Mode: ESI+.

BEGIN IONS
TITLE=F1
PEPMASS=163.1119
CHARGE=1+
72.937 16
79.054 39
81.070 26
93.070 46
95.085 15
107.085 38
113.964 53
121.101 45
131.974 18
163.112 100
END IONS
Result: Mass differences fit C2H2O to 121.101. Tentative composition C11H15O+. Confidence 0.79. RT 6.1 min.
Structure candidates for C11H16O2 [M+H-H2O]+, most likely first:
  Dihydroactinidiolide, CC1(C)CCCC2(C)OC(=O)C=C12 14%
  other 86%

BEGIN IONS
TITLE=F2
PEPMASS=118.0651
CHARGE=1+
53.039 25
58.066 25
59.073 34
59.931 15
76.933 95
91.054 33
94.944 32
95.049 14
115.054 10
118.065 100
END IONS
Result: Mass differences fit HCN to 91.054. Composition C8H8N+; not identified further. RT 6.1 min.

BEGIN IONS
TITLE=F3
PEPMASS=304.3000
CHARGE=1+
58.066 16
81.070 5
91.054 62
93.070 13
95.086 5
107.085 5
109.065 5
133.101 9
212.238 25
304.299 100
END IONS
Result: Likely Benzododecinium, CCCCCCCCCCCC[N+](C)(C)Cc1ccccc1 or a close isomer (C21H38N, [M]+). Class: Benzene and substituted derivatives. Confidence 0.89. RT 6.2 min.
Structure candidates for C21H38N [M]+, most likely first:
  Benzododecinium, CCCCCCCCCCCC[N+](C)(C)Cc1ccccc1 89%
  other 11%

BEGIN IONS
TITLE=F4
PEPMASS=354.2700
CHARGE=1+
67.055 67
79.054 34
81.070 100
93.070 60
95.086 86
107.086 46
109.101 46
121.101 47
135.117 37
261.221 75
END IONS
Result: Fragments with one fitting formula: 121.101 C9H13+, 95.086 C7H11+, 93.070 C7H9+, 81.070 C6H9+, 67.055 C5H7+. No confident formula. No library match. RT 6.2 min.

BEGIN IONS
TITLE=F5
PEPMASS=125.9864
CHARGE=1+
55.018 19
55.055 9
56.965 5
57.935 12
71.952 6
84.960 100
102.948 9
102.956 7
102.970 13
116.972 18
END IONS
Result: Reads as inorganic or metal-containing ion. Confidence 0.80. RT 6.2 min.

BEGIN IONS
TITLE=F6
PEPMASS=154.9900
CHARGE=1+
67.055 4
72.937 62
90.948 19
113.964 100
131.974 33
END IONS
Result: Reads as inorganic or metal-containing ion. Confidence 0.80. RT 6.2 min.

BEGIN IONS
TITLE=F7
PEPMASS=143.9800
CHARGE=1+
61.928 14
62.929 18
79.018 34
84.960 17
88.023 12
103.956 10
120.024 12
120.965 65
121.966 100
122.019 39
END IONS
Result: Reads as inorganic or metal-containing ion. Confidence 0.80. RT 6.2 min.

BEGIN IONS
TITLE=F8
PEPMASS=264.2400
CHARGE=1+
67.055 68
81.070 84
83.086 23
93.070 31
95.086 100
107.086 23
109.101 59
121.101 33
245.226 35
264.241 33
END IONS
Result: Tentative composition C18H31O+. Class: Fatty Acyls. The selected precursor is its M+1 isotope peak. Confidence 0.90. RT 6.2 min.

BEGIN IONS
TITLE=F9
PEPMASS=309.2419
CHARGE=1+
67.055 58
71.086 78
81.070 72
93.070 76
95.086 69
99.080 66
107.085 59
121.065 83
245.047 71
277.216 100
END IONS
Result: Mass differences fit CH4O to 277.216. A weak lead: FA 18:3;O methyl ester, C19H32O3, [M+H]+. Confidence 0.62. RT 6.3 min.

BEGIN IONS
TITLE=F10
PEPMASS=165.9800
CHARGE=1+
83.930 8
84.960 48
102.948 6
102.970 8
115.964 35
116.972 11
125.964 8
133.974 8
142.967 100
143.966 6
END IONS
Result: Reads as inorganic or metal-containing ion. Confidence 0.80. RT 6.3 min.

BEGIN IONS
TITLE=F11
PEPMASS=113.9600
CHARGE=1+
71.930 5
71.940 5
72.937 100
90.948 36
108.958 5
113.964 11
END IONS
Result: Reads as inorganic or metal-containing ion. Confidence 0.80. RT 6.3 min.

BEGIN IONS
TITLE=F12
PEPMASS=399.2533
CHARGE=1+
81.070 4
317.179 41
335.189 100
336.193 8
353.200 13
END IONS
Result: Tentative composition C25H35O4+. This scan alone may not settle the call. Much of the strong signal is not assigned to this ion. RT 6.3 min.

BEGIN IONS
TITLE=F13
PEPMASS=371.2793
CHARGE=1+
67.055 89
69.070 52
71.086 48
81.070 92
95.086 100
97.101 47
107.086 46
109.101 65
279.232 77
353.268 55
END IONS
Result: Mass differences fit H2O to 353.268. Fragment formulas: 95.086 C7H11+, 81.070 C6H9+. Likely formula C21H38O5 ([M+H]+, ion C21H39O5+). Confidence 0.71. RT 6.3 min.

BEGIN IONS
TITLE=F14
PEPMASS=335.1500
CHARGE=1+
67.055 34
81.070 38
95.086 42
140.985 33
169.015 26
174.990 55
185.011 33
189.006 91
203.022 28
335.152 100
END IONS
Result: Reads as nickel adduct ion (NiC16H27N3O+). This scan alone may not settle the call. Confidence 0.82. RT 6.3 min.

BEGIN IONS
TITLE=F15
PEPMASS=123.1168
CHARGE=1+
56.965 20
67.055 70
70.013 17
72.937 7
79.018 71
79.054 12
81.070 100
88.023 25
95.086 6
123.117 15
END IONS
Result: Mass differences fit C3H6 to 81.070, C4H8 to 67.055. Tentative composition C9H15+. Confidence 0.63. RT 6.3 min.

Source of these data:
Organism: Mus musculus
Instrument: Q Exactive
Sample: extract: methanol-water (1:1); material: ovary; method: C18 reverse phase, positive ESI, Q Exactive; sex: female
Study: ABX 3D Mouse Plates 17-21
